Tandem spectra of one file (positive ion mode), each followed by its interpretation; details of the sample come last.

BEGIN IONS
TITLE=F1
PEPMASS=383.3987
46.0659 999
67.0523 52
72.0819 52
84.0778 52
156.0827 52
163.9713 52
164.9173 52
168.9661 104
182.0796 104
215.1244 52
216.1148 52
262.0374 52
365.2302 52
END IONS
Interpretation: Low-mass fragments fit 72.0819 C4H10N+, 46.0659 C2H8N+. Formula candidates: C24H51N2O+, score 0.14. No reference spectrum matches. Eluted at 9.6 min.

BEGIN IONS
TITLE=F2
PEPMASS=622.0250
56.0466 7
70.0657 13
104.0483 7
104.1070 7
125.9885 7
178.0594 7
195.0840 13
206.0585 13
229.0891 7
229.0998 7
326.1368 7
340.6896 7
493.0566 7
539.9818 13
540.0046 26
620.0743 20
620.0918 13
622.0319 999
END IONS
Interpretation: Low-mass fragments fit 104.1070 C5H14NO+, 70.0657 C4H8N+. Possible markers: 104.1070 (choline), 70.0657 (proline immonium). No formula scored well. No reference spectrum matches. Eluted at 9.6 min.

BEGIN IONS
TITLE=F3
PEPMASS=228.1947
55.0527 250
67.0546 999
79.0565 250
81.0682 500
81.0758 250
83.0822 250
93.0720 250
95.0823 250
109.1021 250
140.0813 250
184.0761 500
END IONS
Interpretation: Low-mass fragments fit 109.1021 C8H13+, 67.0546 C5H7+, 55.0527 C4H7+. No formula scored well. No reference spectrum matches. Eluted at 9.7 min.

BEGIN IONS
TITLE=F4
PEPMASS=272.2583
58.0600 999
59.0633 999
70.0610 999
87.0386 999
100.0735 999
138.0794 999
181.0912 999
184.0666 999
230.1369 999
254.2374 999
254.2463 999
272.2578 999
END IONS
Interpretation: Tentative composition C16H34NO2+. Much of the strong signal is not assigned to this ion. The spectrum may be mixed. Eluted at 9.7 min.

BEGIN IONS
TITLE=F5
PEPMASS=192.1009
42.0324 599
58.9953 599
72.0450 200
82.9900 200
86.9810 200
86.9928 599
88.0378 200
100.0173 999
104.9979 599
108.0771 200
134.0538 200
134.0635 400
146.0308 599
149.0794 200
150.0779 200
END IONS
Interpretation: Low-mass fragments fit 88.0378 C3H6NO2+, 72.0450 C3H6NO+, 42.0324 C2H4N+. No formula scored well. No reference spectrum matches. The spectrum may be mixed. Eluted at 9.7 min.

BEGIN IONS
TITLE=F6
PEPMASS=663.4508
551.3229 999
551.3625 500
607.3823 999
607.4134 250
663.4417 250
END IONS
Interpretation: [M+H]+ of C42H63O4P; a weak lead is Tris(2,4-di-tert-butylphenyl)phosphate, CC(C)(C)c1ccc(OP(=O)(Oc2ccc(C(C)(C)C)cc2C(C)(C)C)Oc2ccc(C(C)(C)C)cc2C(C)(C)C)c(C(C)(C)C)c1 or something close to it. This scan alone may not settle the call. Estimated probability 0.55. The spectrum may be mixed. Eluted at 9.7 min.
Peak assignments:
- m/z 551.3625 C35H52O3P+
- m/z 551.3229 C34H48O4P+
Structure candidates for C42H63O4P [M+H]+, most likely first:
- Tris(2,4-di-tert-butylphenyl)phosphate, CC(C)(C)c1ccc(OP(=O)(Oc2ccc(C(C)(C)C)cc2C(C)(C)C)Oc2ccc(C(C)(C)C)cc2C(C)(C)C)c(C(C)(C)C)c1 (0.41)
- something else (0.59)

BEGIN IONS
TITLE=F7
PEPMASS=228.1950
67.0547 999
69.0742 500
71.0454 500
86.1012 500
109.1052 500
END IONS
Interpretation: The ion is C13H26NO2+. Much of the strong signal is not assigned to this ion. Eluted at 9.7 min.

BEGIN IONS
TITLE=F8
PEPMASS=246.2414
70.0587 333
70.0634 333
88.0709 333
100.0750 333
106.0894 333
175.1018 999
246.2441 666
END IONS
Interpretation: The ion is C14H32NO2+. This scan alone may not settle the call. Much of the strong signal is not assigned to this ion. Eluted at 9.7 min.

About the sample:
Organism: Homo sapiens
Instrument: ABI Sciex 6600 TripleTOF
Strain: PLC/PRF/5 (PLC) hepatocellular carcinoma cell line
Genotype: circLARP2 knockout
Material: Cultured cells
Sample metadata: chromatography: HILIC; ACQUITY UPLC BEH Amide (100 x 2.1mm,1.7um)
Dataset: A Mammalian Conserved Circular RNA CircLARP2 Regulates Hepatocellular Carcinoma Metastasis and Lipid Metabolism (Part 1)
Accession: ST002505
